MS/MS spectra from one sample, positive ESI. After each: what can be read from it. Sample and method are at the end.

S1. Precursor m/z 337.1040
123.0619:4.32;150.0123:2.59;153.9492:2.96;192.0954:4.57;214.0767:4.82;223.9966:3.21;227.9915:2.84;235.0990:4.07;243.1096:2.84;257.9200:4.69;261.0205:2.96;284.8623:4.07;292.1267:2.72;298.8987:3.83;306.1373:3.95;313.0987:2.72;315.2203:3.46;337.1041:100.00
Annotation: Composition C18H18NaO5+; not identified further. This ion alone may not settle the call. RT = 1.8 min

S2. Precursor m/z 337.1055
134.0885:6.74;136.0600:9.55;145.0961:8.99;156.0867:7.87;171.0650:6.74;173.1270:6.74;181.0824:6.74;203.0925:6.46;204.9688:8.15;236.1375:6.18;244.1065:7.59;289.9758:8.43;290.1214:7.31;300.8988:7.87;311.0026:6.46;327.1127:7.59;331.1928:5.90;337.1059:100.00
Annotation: Composition C18H18NaO5+; not identified further. This ion alone may not settle the call. RT = 0.6 min

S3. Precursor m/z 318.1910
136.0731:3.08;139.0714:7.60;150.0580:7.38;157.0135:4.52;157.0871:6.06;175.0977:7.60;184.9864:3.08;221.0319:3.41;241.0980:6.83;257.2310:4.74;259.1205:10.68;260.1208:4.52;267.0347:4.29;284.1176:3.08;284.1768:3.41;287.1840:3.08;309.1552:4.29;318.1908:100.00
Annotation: Composition C15H28NO6+; not identified further. This scan alone may not settle the call. RT = 2.1 min

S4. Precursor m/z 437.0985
129.0526:4.53 C4H10NaO3+;159.1155:4.68;162.0567:4.07;218.0180:3.92;229.9964:10.41;230.0425:100.00 C10H9NNaO4+;231.0443:16.28;232.0455:4.37;234.1801:4.68;237.2275:5.13;264.0197:6.94;281.9947:3.92;313.0934:4.83;329.8145:6.49;364.0289:4.22;376.0158:3.92;418.9152:5.88;435.1978:3.92
Annotation: Best ion formula, uncertain: C20H18N2NaO8+. This scan alone may not settle the call. RT = 1.6 min

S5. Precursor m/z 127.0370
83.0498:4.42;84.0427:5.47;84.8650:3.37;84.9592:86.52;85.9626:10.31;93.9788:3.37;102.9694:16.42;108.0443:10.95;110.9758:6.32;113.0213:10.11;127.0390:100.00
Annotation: Reads as inorganic or metal-containing ion. RT = 1.6 min

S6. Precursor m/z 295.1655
109.1016:3.83;119.0485:5.75 C8H7O+ (loss of C7H16N2O3);130.0683:4.24;132.1039:4.24;133.1021:3.83;136.0751:100.00 C8H10NO+ (loss of C7H13NO3);137.0808:12.85;141.0203:4.24;151.0868:4.65 C8H11N2O+ (loss of C7H12O3);202.9565:3.97;239.0281:4.10;251.0789:4.38;253.9980:4.24;261.0703:4.79;264.1363:5.33;271.0467:4.38;278.9965:3.83;295.1661:38.45 C15H23N2O4+ precursor
Annotation: [M+H]+ of C15H22N2O4; a weak lead is H-Tyr-Leu-OH, CC(C)CC(NC(=O)C(N)Cc1ccc(O)cc1)C(=O)O or something close to it. Class: Carboxylic acids and derivatives. RT = 1.9 min

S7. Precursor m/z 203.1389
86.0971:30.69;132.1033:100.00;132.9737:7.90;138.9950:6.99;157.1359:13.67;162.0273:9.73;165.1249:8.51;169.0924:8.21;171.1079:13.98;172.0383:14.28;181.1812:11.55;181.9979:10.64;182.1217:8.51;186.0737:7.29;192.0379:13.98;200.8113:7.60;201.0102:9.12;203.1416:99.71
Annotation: Small ions: 132.1033 C6H14NO2+, 86.0971 C5H12N+. Ranked ion formulas (unconfirmed): C9H19N2O3+ (30% of fragment height). RT = 0.7 min

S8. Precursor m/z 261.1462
84.0456:7.90 C4H6NO+ (loss of C7H15NO4);86.0946:36.08;132.1022:100.00 C6H14NO2+ (loss of C5H7NO3);142.9347:6.19;175.0068:12.72;179.9873:6.87;184.0677:7.90;221.0595:10.65;223.0342:9.28;237.0214:9.28;239.9803:7.90;244.1189:14.43 C11H18NO5+ (loss of NH3);244.7550:8.25;245.1233:8.94;246.1222:6.19;248.0248:6.87;250.0207:10.31;261.1446:55.32 C11H21N2O5+ precursor
Annotation: Likely formula C11H20N2O5 ([M+H]+, ion C11H21N2O5+). Class: Carboxylic acids and derivatives. RT = 1.0 min.
Chance of each structure for C11H20N2O5 [M+H]+: 0.44 gamma-Glutamylleucine, CC(C)CC(NC(=O)CCC(N)C(=O)O)C(=O)O; 0.18 gamma-Glu-Ile, CCC(C)C(NC(=O)CCC(N)C(=O)O)C(=O)O; 0.05 2-[[(4S)-4-amino-4-carboxybutanoyl]amino]hexanoic acid, CCCCC(NC(=O)CCC(N)C(=O)O)C(=O)O; 0.33 other

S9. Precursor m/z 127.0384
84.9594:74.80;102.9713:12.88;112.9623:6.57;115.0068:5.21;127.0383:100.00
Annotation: Best ion formula, uncertain: C6H7O3+. This scan alone may not settle the call. RT = 1.3 min

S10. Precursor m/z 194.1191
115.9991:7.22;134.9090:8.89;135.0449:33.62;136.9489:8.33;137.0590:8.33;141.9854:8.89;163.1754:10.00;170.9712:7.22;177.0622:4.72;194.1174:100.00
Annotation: Composition C11H16NO2+; not identified further. This scan alone may not settle the call. RT = 1.7 min

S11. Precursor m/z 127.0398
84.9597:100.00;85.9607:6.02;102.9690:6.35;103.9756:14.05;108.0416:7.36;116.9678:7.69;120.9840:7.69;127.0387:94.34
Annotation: Reads as inorganic or metal-containing ion. RT = 0.6 min

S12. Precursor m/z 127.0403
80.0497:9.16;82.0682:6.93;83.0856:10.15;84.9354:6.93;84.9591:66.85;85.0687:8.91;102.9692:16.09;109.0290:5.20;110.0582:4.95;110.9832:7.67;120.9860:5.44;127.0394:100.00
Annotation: Composition C6H7O3+; not identified further. This scan alone may not settle the call. RT = 1.4 min

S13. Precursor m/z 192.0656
128.0486:8.99 C9H6N+ (loss of CH2O2 + H2O);132.0416:3.52;146.0596:100.00 C9H8NO+ (loss of CH2O2);147.0644:6.12;174.0552:30.35 C10H8NO2+ (loss of H2O);192.0655:16.97 C10H10NO3+ precursor
Annotation: [M+H]+ of C10H9NO3, probably (2-oxo-2,3-dihydro-1H-indol-3-yl)acetic acid, O=C(O)CC1C(O)=Nc2ccccc21. Class: Indoles and derivatives. RT = 2.1 min.
Chance of each structure for C10H9NO3 [M+H]+: 0.78 (2-oxo-2,3-dihydro-1H-indol-3-yl)acetic acid, O=C(O)CC1C(O)=Nc2ccccc21; 0.03 4-hydroxy-1,2-dihydroquinoline-2-carboxylic acid, O=C(O)C1C=C(O)c2ccccc2N1; 0.19 other

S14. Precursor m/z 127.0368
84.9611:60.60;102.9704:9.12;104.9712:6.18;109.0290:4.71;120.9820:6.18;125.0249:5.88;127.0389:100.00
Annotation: Reads as inorganic or metal-containing ion. RT = 0.8 min

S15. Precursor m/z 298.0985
75.0297:7.16;97.0239:7.43;110.0987:7.69;119.0369:7.69;136.0616:100.00 C5H6N5+ (loss of C6H10O3S);137.0575:7.16;140.0006:6.37;152.0571:7.96 C5H6N5O+ (loss of C6H10O2S);163.0282:7.96;188.0987:7.69;200.0907:6.63;229.0223:6.37;231.9570:7.69;239.1145:7.96 C10H15N4O3+ (loss of CHNS);241.1561:6.37;277.0052:7.16;296.2307:6.90;298.0949:18.84 C11H16N5O3S+ precursor
Annotation: [M+H]+ of C11H15N5O3S; a weak lead is 5'-methylthioadenosine, CSCC1OC(n2cnc3c(N)ncnc32)C(O)C1O or something close to it. Class: 5'-deoxyribonucleosides. RT = 1.0 min.
Chance of each structure for C11H15N5O3S [M+H]+: 0.26 5'-methylthioadenosine, CSCC1OC(n2cnc3c(N)ncnc32)C(O)C1O; 0.05 CSC1C(O)C(CO)OC1n1cnc2c(N)ncnc21; 0.69 other

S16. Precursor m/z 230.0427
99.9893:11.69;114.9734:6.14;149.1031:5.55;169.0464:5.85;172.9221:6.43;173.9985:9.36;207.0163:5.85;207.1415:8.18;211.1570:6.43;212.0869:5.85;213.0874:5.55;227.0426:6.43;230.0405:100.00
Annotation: Composition C10H9NNaO4+; not identified further. This ion alone may not settle the call. RT = 1.5 min

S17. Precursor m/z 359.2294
86.0996:10.86;117.1036:47.90 C5H13N2O+;118.1062:14.76;228.1022:10.58;228.1339:100.00 C10H18N3O3+ (loss of C6H13NO2);233.1673:8.36;238.0660:10.86;242.1496:29.25 C11H20N3O3+ (loss of C5H11NO2);244.1294:9.19 C10H18N3O4+ (loss of C6H13NO);259.0493:12.82;260.1572:17.55;261.1702:13.09;279.9200:8.64;301.1660:9.47;303.0569:8.36;342.2098:15.60;348.2138:9.75;359.2258:74.66 C16H31N4O5+ precursor
Annotation: Composition C16H31N4O5+; not identified further. This scan alone may not settle the call. RT = 2.2 min.
Chance of each structure for C16H30N4O5 [M+H]+: 0.17 Val-Gln-Leu, CC(C)CC(NC(=O)C(CCC(N)=O)NC(=O)C(N)C(C)C)C(=O)O; 0.10 Val-Gln-Ile, CCC(C)C(NC(=O)C(CCC(N)=O)NC(=O)C(N)C(C)C)C(=O)O; 0.04 Gln-Val-Leu, CC(C)CC(NC(=O)C(NC(=O)C(N)CCC(N)=O)C(C)C)C(=O)O; 0.69 other

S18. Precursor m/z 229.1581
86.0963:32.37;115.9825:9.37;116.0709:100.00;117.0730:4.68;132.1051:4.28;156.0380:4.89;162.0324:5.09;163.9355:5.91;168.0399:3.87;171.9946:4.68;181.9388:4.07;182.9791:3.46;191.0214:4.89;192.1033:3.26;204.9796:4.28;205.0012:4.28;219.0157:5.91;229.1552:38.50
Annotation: Not annotated. RT = 1.1 min

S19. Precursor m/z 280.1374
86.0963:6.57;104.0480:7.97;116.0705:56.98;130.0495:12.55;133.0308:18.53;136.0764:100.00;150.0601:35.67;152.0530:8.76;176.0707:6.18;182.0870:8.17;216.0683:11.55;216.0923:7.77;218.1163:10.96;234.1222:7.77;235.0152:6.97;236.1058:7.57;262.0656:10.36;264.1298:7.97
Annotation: Small ions: 116.0705 C5H10NO2+, 86.0963 C5H12N+. RT = 0.7 min

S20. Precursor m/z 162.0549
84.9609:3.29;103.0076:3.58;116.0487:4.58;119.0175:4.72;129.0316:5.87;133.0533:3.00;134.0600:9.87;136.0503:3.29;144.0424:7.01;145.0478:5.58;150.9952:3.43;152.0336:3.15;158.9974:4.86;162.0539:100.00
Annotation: Composition C9H8NO2+; not identified further. May be an in-source fragment. RT = 1.5 min

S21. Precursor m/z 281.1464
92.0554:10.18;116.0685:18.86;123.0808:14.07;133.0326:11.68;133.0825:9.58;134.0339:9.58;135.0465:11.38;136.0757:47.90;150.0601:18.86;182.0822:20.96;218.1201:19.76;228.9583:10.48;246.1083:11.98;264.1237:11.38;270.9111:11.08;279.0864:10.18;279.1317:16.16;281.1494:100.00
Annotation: Precursor loses H2O + NH3 to 246.1083. RT = 0.7 min

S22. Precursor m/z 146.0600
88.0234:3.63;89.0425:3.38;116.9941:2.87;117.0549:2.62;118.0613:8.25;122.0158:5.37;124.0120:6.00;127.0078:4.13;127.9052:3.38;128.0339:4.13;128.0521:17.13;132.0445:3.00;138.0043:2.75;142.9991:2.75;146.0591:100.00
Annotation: Composition C9H8NO+; not identified further. May be an in-source fragment. RT = 2.1 min

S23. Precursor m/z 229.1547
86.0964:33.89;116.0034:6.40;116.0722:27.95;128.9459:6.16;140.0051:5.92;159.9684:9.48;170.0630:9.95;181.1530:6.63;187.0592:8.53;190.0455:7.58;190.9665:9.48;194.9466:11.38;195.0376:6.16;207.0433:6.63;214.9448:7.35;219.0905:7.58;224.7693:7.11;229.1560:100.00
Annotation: Best ion formula, uncertain: C11H21N2O3+. RT = 0.8 min

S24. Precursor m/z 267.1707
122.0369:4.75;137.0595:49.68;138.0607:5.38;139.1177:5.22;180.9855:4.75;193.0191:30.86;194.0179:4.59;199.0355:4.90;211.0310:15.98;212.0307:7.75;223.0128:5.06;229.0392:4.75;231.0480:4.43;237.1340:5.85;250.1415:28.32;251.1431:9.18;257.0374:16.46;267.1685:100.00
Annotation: Best ion formula, uncertain: C14H23N2O3+. RT = 0.9 min

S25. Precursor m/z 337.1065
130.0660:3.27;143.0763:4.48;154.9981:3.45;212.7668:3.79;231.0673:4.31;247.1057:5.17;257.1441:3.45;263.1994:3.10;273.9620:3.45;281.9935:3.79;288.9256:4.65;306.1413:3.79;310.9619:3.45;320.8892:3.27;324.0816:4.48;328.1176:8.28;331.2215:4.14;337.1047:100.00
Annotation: Best ion formula, uncertain: C18H18NaO5+. This ion alone may not settle the call. RT = 1.2 min

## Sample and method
Organism: Homo sapiens
Instrument: impact
Clinical group: healthy
Time: day 6
Material: feces
Extract: ethanol-water (9:1)
Method: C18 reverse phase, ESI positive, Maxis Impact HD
Data set: Malawi Legume Study
Tags: Stool, metabolomics
